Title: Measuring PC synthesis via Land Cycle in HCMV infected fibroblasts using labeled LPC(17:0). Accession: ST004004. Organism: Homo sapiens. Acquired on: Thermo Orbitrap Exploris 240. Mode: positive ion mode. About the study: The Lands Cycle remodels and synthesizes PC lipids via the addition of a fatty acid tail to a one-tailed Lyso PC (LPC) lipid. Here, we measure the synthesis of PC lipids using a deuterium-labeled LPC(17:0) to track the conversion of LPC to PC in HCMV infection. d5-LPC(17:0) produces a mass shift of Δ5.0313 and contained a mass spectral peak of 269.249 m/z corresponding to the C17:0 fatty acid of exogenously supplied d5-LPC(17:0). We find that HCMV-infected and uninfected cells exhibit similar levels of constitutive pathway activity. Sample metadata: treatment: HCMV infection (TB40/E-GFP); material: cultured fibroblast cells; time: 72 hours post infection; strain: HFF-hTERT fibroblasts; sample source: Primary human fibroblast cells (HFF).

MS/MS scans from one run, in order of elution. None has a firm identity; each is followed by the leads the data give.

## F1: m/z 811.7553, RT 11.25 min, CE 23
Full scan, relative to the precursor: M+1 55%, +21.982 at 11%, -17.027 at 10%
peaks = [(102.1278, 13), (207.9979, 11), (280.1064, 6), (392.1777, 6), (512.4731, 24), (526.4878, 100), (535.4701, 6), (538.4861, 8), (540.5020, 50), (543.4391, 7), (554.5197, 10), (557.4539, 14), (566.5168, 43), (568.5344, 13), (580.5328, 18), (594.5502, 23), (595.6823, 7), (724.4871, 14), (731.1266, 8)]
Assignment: Best ion formula, uncertain: C50H100NO6+. The selected precursor is its M+1 isotope peak.

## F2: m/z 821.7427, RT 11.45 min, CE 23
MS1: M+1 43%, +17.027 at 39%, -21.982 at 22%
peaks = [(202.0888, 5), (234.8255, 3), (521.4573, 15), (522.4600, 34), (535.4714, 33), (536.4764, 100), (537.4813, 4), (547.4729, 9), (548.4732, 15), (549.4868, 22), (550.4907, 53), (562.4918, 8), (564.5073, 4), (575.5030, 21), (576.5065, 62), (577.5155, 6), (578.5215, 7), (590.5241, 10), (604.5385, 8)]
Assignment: The ion is C51H98NO6+. The selected precursor is its M+1 isotope peak.

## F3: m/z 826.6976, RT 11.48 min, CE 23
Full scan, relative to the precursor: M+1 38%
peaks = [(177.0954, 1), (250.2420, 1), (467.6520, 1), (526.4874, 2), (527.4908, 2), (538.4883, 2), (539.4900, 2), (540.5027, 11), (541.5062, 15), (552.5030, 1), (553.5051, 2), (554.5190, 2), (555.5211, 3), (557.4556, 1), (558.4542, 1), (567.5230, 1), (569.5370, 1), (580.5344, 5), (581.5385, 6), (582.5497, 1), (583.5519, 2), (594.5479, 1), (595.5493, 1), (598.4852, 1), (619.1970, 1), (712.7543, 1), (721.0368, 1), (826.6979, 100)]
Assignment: The ion is C51H94NaO6+. The selected precursor is its M+1 isotope peak.

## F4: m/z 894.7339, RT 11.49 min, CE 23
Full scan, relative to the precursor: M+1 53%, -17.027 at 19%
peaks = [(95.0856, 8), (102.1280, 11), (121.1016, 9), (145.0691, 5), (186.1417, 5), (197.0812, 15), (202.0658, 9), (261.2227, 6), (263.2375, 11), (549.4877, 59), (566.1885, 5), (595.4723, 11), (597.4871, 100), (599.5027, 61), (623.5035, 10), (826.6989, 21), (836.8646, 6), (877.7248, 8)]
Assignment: Not annotated.

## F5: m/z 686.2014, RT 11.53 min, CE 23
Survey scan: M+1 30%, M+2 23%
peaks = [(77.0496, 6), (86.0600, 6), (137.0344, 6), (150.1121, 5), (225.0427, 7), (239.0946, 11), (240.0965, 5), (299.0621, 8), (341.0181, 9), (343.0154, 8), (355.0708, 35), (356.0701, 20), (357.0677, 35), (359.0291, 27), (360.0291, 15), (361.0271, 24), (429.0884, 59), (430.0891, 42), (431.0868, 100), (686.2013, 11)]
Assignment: Unassigned.

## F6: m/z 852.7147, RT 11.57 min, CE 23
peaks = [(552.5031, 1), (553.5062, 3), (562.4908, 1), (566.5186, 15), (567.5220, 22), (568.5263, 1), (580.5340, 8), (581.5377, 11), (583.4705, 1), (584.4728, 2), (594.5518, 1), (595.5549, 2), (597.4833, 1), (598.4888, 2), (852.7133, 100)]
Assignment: The ion is C53H96NaO6+. The selected precursor is its M+1 isotope peak. The spectrum may be mixed.

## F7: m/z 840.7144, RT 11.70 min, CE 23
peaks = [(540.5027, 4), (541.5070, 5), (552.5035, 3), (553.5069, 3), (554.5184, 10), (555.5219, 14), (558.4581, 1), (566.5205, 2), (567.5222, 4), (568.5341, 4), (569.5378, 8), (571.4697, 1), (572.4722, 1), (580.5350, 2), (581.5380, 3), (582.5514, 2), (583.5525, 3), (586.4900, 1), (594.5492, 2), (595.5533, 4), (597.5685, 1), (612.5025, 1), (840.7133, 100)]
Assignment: Best ion formula, uncertain: C52H96NaO6+. The selected precursor is its M+1 isotope peak. The spectrum may be mixed.

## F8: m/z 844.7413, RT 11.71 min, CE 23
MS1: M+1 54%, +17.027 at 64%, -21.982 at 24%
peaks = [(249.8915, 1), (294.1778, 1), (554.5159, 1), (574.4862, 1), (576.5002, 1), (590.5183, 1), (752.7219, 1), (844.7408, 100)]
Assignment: The ion is C53H98NO6+. A better scan would help confirm this.

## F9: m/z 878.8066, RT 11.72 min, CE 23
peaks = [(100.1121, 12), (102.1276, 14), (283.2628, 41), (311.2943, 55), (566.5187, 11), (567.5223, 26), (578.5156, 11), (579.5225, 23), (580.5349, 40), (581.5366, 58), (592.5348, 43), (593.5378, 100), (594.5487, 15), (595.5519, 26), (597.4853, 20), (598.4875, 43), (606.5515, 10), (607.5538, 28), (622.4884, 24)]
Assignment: Not annotated. The spectrum may be mixed.

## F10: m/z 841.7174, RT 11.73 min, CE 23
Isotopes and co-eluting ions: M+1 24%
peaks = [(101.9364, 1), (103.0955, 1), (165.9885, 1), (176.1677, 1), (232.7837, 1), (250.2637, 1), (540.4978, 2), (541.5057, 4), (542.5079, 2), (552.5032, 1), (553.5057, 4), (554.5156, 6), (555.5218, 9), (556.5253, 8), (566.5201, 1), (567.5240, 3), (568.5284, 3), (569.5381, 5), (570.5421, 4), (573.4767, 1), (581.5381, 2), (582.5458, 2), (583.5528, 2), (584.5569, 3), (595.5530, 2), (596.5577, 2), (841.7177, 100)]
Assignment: Best ion formula, uncertain: C52H96NaO6+. The selected precursor is its M+2 isotope peak.

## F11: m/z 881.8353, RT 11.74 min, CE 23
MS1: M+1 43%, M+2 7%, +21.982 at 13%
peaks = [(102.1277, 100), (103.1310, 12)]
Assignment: Best ion formula, uncertain: C55H110NO6+. The selected precursor is its M+1 isotope peak.

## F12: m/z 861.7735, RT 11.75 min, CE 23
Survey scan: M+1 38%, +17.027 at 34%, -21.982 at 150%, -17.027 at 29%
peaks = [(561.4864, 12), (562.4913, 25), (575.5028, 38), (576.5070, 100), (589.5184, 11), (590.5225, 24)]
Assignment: The ion is C54H102NO6+. The selected precursor is its M+1 isotope peak.

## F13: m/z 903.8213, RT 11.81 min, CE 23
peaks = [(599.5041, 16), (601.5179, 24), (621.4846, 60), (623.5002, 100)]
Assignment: The ion is C57H108NO6+. The selected precursor is its M+1 isotope peak. The spectrum may be mixed.

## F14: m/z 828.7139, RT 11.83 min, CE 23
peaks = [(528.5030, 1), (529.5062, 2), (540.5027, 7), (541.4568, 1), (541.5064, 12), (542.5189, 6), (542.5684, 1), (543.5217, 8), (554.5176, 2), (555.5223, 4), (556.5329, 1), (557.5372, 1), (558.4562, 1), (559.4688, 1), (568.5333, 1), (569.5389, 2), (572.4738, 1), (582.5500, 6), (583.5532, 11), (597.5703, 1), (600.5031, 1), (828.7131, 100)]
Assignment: Best ion formula, uncertain: C51H96NaO6+. The selected precursor is its M+1 isotope peak. The spectrum may be mixed.

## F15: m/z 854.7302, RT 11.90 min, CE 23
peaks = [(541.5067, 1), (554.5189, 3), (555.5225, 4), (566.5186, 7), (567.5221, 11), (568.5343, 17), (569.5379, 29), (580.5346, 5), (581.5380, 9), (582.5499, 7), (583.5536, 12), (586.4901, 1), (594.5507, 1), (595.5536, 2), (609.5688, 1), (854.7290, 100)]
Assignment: The ion is C53H98NaO6+. The selected precursor is its M+1 isotope peak. The spectrum may be mixed.
